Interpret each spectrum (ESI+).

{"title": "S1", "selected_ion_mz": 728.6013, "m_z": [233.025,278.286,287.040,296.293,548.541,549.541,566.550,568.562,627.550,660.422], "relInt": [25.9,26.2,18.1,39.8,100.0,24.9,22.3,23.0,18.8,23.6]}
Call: Tentative composition C42H82NO8+. Retention 10.2 min.

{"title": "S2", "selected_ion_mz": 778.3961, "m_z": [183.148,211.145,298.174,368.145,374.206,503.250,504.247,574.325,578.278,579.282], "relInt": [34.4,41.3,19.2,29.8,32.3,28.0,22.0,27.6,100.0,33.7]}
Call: Tentative composition C36H56N7O12+. (p = 0.80). Retention 3.1 min.
Assigned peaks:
  183.148 = C10H19N2O+
  211.145 = C11H19N2O2+
Chance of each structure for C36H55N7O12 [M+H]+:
  CCC(C)C(NC(=O)C1CCCN1C(=O)C(NC(=O)C(N)C(C)O)C(C)C)C(=O)NC(Cc1ccc(O)cc1)C(=O)NC(CCC(=O)O)C(=O)NCC(=O)O 0.19
  other 0.81

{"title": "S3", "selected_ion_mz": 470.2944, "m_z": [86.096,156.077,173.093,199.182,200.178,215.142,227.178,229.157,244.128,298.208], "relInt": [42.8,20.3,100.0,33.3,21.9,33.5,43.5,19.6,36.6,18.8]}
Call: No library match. No confident formula. Small ions: 86.096 C5H12N+. Retention 2.7 min.

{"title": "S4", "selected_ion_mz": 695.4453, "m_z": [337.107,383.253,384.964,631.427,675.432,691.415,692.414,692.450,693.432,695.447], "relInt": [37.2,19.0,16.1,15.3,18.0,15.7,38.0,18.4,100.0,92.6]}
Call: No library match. No confident formula. Neutral losses: CH2O2 + H2O to 631.427. Retention 7.5 min.

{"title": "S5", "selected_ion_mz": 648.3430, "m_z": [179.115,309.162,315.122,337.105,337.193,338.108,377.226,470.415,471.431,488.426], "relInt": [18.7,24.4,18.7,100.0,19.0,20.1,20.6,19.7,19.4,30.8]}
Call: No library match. No confident formula. Retention 4.7 min.

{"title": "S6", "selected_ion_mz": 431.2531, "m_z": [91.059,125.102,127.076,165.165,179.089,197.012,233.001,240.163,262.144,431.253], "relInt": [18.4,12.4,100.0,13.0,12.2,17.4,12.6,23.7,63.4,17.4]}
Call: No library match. No confident formula. Small ions: 127.076 C7H11O2+. Retention 6.4 min.

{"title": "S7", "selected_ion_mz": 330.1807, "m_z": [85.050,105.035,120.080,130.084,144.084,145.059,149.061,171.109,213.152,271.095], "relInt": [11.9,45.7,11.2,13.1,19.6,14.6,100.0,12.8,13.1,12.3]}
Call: Tentative composition C18H24N3O3+. (p = 0.57). Retention 3.5 min.
Assigned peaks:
  105.035 = C7H5O+
  120.080 = C8H10N+
  149.061 = C9H9O2+

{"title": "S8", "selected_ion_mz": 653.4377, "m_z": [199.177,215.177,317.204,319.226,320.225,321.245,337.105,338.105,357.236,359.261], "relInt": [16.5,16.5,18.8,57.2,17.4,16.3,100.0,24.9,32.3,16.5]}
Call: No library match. No confident formula. Retention 7.3 min.

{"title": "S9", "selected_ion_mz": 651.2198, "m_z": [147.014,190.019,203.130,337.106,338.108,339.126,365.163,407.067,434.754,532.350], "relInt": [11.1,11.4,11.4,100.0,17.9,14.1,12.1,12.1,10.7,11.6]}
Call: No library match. No confident formula. Retention 12.0 min.

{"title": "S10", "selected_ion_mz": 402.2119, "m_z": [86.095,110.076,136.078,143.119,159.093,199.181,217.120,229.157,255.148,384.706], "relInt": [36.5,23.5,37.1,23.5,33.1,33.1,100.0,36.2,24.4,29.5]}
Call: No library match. No confident formula. Small ions: 86.095 C5H12N+. Retention 2.6 min.

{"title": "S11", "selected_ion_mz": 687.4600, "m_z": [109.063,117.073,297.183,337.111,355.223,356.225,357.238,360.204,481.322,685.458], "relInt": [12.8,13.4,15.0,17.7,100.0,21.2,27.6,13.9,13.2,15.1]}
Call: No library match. No confident formula. Retention 7.7 min.

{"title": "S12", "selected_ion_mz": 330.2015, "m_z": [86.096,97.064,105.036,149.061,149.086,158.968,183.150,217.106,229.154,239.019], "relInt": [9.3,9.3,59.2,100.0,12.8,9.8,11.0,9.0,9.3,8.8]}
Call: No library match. No confident formula. Small ions: 86.096 C5H12N+. Retention 1.7 min.

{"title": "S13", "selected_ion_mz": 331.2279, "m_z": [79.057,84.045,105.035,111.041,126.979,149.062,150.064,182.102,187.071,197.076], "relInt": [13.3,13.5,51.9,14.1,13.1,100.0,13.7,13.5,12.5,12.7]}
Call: Tentative composition C21H31O3+. This scan alone may not settle the call. Some main peaks are unassigned, so the spectrum may be mixed. Retention 5.5 min.

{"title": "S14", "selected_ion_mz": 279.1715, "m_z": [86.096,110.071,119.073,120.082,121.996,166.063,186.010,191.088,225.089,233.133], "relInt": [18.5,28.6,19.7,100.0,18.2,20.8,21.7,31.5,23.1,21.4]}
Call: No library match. No confident formula. Small ions: 120.082 C8H10N+, 86.096 C5H12N+. Retention 2.8 min.

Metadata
Species: Porites
MS platform: maXis
Study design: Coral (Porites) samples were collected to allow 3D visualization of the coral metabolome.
Sample metadata: material: coral tissue
Project: 3D Coral Metabolomics
